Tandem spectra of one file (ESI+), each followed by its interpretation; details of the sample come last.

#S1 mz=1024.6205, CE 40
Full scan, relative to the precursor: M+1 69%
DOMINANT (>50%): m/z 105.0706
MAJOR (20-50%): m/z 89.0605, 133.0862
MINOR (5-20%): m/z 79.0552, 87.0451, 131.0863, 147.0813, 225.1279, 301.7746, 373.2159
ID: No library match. Formula: undetermined. By mass alone: 131.0863 C10H11+, 105.0706 C8H9+, 89.0605 C4H9O2+, 87.0451 C4H7O2+, 79.0552 C6H7+. Often a marker: 89.0605 (polyethylene glycol unit); isomers are possible. tR 75 s.

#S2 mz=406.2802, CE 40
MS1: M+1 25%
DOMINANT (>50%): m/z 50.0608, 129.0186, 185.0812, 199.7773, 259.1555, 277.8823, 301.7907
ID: Ion formula probably C20H40NO7+. The call may need more than this one scan. tR 75 s.

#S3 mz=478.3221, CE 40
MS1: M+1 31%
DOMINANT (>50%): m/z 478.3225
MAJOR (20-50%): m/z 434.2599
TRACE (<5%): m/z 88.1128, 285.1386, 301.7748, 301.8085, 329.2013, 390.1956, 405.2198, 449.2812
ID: Ion formula probably C33H40N3+. A better scan would help confirm this. tR 91 s.

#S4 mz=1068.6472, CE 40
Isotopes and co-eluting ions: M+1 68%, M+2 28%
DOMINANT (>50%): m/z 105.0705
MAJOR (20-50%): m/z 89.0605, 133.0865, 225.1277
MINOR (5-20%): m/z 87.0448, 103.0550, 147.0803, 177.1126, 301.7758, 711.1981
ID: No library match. Formula: undetermined. By mass alone: 133.0865 C6H13O3+, 105.0705 C8H9+, 103.0550 C8H7+, 89.0605 C4H9O2+, 87.0448 C4H7O2+. Often a marker: 133.0865 (polyethylene glycol unit), 89.0605 (polyethylene glycol unit); isomers are possible. tR 76 s.

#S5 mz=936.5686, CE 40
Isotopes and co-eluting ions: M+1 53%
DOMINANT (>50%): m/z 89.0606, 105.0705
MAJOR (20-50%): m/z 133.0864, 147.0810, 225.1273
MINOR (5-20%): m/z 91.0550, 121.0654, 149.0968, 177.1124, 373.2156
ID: Ion formula probably C50H82NO15+. Confidence 0.53. tR 74 s.
Annotated peaks: 89.0606 C4H9O2+; 91.0550 C7H7+; 105.0705 C8H9+; 121.0654 C8H9O+; 133.0864 C6H13O3+; 147.0810 C10H11O+; 149.0968 C10H13O+; 177.1124 C8H17O4+

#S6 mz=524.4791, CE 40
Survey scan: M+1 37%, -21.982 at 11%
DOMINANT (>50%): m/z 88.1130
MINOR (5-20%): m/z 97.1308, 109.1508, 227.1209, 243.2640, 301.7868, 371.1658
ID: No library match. Tentative formulas, best first: C31H62N3O3+ (36% of fragment height). By mass alone: 88.1130 C5H14N+. tR 63 s.

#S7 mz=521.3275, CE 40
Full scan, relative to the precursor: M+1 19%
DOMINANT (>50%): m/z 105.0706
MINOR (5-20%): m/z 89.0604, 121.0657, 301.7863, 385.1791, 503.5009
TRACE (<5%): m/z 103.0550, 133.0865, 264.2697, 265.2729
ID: Likely multiply charged ion. This ion alone may not settle the call. Confidence 0.90. tR 78 s.

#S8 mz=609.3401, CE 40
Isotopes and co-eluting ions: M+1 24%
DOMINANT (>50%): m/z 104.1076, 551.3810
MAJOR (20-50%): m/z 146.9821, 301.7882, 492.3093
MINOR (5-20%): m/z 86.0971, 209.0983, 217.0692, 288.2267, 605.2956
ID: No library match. Formula: undetermined. By mass alone: 104.1076 C5H14NO+, 86.0971 C5H12N+. Often a marker: 104.1076 (choline), 86.0971 (leucine or isoleucine immonium); isomers are possible. tR 99 s.

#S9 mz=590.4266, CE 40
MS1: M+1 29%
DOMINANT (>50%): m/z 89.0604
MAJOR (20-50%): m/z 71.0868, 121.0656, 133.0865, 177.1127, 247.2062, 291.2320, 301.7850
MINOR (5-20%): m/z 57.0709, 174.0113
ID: Tentatively CCCCCCCCCc1ccc(OCCOCCOCCOCCOCCOCCOCCOCCO)cc1 or a related isomer (C31H56O9, [M+NH4]+). Confidence 0.52. tR 97 s.
Possible structures for C31H56O9 [M+NH4]+ (probability): CCCCCCCCCc1ccc(OCCOCCOCCOCCOCCOCCOCCOCCO)cc1 (42%); CCCCCCC(C)(C)c1ccc(OCCOCCOCCOCCOCCOCCOCCOCCO)cc1 (7%); CCC(C)CCC(CC)c1ccc(OCCOCCOCCOCCOCCOCCOCCOCCO)cc1 (3%); other (48%)
Annotated peaks: 57.0709 C4H9+; 71.0868 C5H11+; 121.0656 C8H9O+

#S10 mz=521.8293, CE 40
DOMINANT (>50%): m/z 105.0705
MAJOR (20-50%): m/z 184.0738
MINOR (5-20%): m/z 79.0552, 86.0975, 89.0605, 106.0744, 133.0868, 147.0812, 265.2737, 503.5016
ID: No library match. Formula: undetermined. By mass alone: 133.0868 C6H13O3+, 105.0705 C8H9+, 89.0605 C4H9O2+, 86.0975 C5H12N+, 79.0552 C6H7+. Often a marker: 89.0605 (polyethylene glycol unit); isomers are possible. The spectrum may be mixed. tR 73 s.

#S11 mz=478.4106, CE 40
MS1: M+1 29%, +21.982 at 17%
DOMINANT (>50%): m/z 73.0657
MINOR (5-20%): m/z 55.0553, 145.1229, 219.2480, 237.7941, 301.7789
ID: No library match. Tentative formulas, best first: C26H56NO6+ (47% of fragment height). Assuming C26H56NO6+: peaks explained: 145.1229 C8H17O2+, 73.0657 C4H9O+, 55.0553 C4H7+. tR 94 s.

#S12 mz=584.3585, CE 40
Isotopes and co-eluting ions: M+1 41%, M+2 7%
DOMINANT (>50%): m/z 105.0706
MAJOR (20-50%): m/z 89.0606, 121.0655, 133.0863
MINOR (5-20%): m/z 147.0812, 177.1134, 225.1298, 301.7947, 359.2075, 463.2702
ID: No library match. Formula: undetermined. By mass alone: 121.0655 C8H9O+, 105.0706 C8H9+, 89.0606 C4H9O2+. Often a marker: 89.0606 (polyethylene glycol unit); isomers are possible. tR 77 s.

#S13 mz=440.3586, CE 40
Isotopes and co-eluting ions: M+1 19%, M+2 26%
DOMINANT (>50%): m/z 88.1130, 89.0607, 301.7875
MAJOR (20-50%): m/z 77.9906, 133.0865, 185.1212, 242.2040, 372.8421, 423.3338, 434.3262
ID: Ion formula probably C22H50NO7+. tR 79 s.

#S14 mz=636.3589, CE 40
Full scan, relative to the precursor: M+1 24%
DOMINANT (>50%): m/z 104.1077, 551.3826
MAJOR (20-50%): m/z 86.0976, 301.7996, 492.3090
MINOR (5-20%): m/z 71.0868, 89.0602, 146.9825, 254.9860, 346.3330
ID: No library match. Formula: undetermined. By mass alone: 104.1077 C5H14NO+, 89.0602 C4H9O2+. Often a marker: 104.1077 (choline); isomers are possible. tR 98 s.

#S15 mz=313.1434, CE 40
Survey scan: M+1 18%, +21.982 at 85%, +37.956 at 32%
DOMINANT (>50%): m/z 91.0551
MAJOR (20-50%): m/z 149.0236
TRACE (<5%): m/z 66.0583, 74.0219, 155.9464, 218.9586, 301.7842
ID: Tentatively Benzyl butyl phthalate, CCCCOC(=O)c1ccccc1C(=O)OCc1ccccc1 or a related isomer (C19H20O4, [M+H]+). Confidence 0.69. tR 69 s.
Possible structures for C19H20O4 [M+H]+ (probability): Benzyl butyl phthalate, CCCCOC(=O)c1ccccc1C(=O)OCc1ccccc1 (69%); other (31%)
Annotated peaks: 91.0551 C7H7+; 149.0236 C8H5O3+

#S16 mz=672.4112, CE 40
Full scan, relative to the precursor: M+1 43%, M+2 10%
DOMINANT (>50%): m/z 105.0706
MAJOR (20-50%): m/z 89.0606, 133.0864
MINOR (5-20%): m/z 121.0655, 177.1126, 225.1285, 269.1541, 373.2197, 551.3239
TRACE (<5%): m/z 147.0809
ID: Ion C38H58NO9+, likely [M+NH4]+ of C38H54O9; structure open. Confidence 0.73. tR 80 s.
Possible structures for C38H54O9 [M+NH4]+ (probability): CC(OCCOCCOCCOCCOCCOCCOCCOCCOc1ccc(C(C)c2ccccc2)cc1)c1ccccc1 (in silico) (15%); other (85%)
Annotated peaks: 105.0706 C8H9+; 121.0655 C8H9O+; 147.0809 C10H11O+; 225.1285 C16H17O+; 551.3239 C30H47O9+

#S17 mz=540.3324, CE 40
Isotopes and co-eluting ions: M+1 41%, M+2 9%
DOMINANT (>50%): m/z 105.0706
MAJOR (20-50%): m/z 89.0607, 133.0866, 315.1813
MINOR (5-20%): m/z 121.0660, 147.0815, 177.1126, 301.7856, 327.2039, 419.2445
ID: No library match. Formula: undetermined. By mass alone: 133.0866 C6H13O3+, 121.0660 C8H9O+, 105.0706 C8H9+, 89.0607 C4H9O2+. Often a marker: 133.0866 (polyethylene glycol unit), 89.0607 (polyethylene glycol unit); isomers are possible. tR 78 s.

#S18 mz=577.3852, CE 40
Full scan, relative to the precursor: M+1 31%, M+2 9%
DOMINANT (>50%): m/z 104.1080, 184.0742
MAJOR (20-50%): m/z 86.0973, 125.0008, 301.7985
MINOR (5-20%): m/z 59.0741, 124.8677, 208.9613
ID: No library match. Formula: undetermined. By mass alone: 104.1080 C5H14NO+, 86.0973 C5H12N+. Often a marker: 104.1080 (choline); isomers are possible. tR 65 s.

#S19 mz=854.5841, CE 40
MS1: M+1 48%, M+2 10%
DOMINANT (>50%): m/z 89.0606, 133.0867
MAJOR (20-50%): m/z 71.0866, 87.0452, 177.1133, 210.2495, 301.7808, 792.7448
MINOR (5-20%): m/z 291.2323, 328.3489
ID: [M+NH4]+ of C43H80O15, probably CCCCCCCCCc1ccc(OCCOCCOCCOCCOCCOCCOCCOCCOCCOCCOCCOCCOCCOCCO)cc1. Confidence 0.70. tR 95 s.
Possible structures for C43H80O15 [M+NH4]+ (probability): CCCCCCCCCc1ccc(OCCOCCOCCOCCOCCOCCOCCOCCOCCOCCOCCOCCOCCOCCO)cc1 (70%); other (30%)
Annotated peaks: 71.0866 C5H11+ (piece *CCCCC); 87.0452 C4H7O2+; 89.0606 C4H9O2+ (piece *CCOCCO); 133.0867 C6H13O3+ (piece *CCOCCOCCO); 177.1133 C8H17O4+ (piece *CCOCCOCCOCCO)

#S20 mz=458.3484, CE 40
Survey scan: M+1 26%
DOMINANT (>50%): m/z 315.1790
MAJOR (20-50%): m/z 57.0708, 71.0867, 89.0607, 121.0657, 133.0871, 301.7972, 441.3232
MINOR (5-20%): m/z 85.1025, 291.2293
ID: The ion is C25H48NO6+. Confidence 1.00. tR 100 s.
Annotated peaks: 57.0708 C4H9+; 71.0867 C5H11+; 85.1025 C6H13+; 121.0657 C8H9O+; 441.3232 C25H45O6+ loss of NH3

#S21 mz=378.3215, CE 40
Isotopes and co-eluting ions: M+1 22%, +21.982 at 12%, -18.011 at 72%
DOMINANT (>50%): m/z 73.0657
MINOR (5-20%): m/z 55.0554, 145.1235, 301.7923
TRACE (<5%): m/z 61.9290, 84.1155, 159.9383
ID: The ion is C20H44NO5+. A better scan would help confirm this. Confidence 0.96. tR 72 s.
Possible structures (probability): 1,6,11,16,21-pentaoxacyclopentacosane, C1CCOCCCCOCCCCOCCCCOCCCCOC1 as [M+NH4]+ (44%); 4-[4-[4-[4-(4-aminobutoxy)butoxy]butoxy]butoxy]butan-1-ol, NCCCCOCCCCOCCCCOCCCCOCCCCO as [M+H]+ (5%); other (51%)
Annotated peaks: 55.0554 C4H7+; 73.0657 C4H9O+; 145.1235 C8H17O2+

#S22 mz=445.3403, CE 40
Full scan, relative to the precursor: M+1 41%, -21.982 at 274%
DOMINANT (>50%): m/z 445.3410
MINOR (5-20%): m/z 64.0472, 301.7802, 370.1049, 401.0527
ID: Ion formula probably C25H46N2NaO3+. This ion alone may not settle the call. tR 53 s.

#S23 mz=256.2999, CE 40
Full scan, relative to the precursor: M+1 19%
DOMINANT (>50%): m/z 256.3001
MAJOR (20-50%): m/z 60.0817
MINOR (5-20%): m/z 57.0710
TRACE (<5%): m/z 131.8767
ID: [M]+ of C17H38N; probably Trimethyltetradecylammonium, CCCCCCCCCCCCCC[N+](C)(C)C or a near isomer. Class: Organonitrogen compounds. Confidence 0.82. tR 68 s.
Possible structures for C17H38N [M]+ (probability): Trimethyltetradecylammonium, CCCCCCCCCCCCCC[N+](C)(C)C (82%); other (18%)
Annotated peaks: 57.0710 C4H9+; 60.0817 C3H10N+; 256.3001 precursor

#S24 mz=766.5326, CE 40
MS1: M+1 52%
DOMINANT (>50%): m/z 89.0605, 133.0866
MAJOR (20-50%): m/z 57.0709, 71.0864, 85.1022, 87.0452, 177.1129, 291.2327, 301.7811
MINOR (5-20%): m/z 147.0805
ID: Tentatively CCCCCCCCCc1ccc(OCCOCCOCCOCCOCCOCCOCCOCCOCCOCCOCCOCCO)cc1 or a related isomer (C39H72O13, [M+NH4]+). Confidence 0.53. tR 96 s.
Possible structures for C39H72O13 [M+NH4]+ (probability): CCCCCCCCCc1ccc(OCCOCCOCCOCCOCCOCCOCCOCCOCCOCCOCCOCCO)cc1 (34%); CCCCCCC(C)(C)c1ccc(OCCOCCOCCOCCOCCOCCOCCOCCOCCOCCOCCOCCO)cc1 (10%); CCC(C)CCC(CC)c1ccc(OCCOCCOCCOCCOCCOCCOCCOCCOCCOCCOCCOCCO)cc1 (6%); CCCCC(CCCC)c1ccc(OCCOCCOCCOCCOCCOCCOCCOCCOCCOCCOCCOCCO)cc1 (3%); other (47%)
Annotated peaks: 57.0709 C4H9+; 71.0864 C5H11+; 85.1022 C6H13+; 87.0452 C4H7O2+; 89.0605 C4H9O2+; 133.0866 C6H13O3+; 147.0805 C10H11O+; 177.1129 C8H17O4+

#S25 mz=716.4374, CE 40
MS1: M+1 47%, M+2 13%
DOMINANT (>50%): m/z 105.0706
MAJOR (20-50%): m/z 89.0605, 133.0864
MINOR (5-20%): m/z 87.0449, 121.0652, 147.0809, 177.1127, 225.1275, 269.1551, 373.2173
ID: Ion formula probably C40H62NO10+. Confidence 0.57. tR 80 s.
Annotated peaks: 87.0449 C4H7O2+; 105.0706 C8H9+; 121.0652 C8H9O+; 147.0809 C10H11O+; 269.1551 C18H21O2+

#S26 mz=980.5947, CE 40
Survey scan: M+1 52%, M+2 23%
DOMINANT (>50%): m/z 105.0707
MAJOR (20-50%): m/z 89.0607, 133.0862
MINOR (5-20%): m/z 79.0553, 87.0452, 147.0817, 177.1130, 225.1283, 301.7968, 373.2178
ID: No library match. Formula: undetermined. By mass alone: 105.0707 C8H9+, 89.0607 C4H9O2+, 79.0553 C6H7+. Often a marker: 89.0607 (polyethylene glycol unit); isomers are possible. tR 78 s.

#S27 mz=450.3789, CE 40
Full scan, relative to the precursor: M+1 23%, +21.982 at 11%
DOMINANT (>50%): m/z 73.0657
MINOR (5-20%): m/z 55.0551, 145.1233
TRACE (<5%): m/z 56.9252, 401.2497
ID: Ion C24H52NO6+, likely [M+NH4]+ of C24H48O6; structure open. Confidence 0.83. tR 92 s.
Possible structures for C24H48O6 [M+NH4]+ (probability): 1,6,11,16,21,26-hexaoxacyclotriacontane, C1CCOCCCCOCCCCOCCCCOCCCCOCCCCOC1 (48%); other (52%)
Annotated peaks: 55.0551 C4H7+; 73.0657 C4H9O+; 145.1233 C8H17O2+

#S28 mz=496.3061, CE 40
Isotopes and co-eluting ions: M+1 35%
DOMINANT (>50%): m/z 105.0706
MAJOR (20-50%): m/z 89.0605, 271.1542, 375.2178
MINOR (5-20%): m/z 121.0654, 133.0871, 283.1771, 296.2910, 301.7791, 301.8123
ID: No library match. Formula: undetermined. By mass alone: 133.0871 C6H13O3+, 121.0654 C8H9O+, 105.0706 C8H9+, 89.0605 C4H9O2+. Often a marker: 89.0605 (polyethylene glycol unit); isomers are possible. tR 79 s.

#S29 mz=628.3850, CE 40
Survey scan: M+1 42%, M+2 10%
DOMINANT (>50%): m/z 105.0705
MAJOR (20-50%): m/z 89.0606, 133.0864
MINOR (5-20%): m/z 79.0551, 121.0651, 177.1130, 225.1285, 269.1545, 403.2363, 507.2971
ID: Ion formula probably C36H54NO8+. Confidence 0.78. tR 81 s.
Annotated peaks: 79.0551 C6H7+; 105.0705 C8H9+; 121.0651 C8H9O+; 225.1285 C16H17O+; 269.1545 C18H21O2+; 403.2363 C20H35O8+; 507.2971 C28H43O8+

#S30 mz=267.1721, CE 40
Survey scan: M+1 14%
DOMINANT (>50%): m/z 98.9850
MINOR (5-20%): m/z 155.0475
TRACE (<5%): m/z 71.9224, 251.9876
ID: [M+H]+ of C12H27O4P; best candidate, uncertain: Tributyl phosphate, CCCCOP(=O)(OCCCC)OCCCC. Confidence 0.51. tR 66 s.
Possible structures for C12H27O4P [M+H]+ (probability): Tributyl phosphate, CCCCOP(=O)(OCCCC)OCCCC (51%); Triisobutyl phosphate, CC(C)COP(=O)(OCC(C)C)OCC(C)C (3%); other (46%)
Annotated peaks: 98.9850 H4O4P+; 155.0475 C4H12O4P+

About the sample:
Acquired on: Thermo Q Exactive HF hybrid Orbitrap
Study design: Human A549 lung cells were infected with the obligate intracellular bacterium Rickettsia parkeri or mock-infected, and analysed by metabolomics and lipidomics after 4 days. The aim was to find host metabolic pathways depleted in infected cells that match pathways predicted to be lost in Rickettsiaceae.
Sample: run type: blank
Dataset: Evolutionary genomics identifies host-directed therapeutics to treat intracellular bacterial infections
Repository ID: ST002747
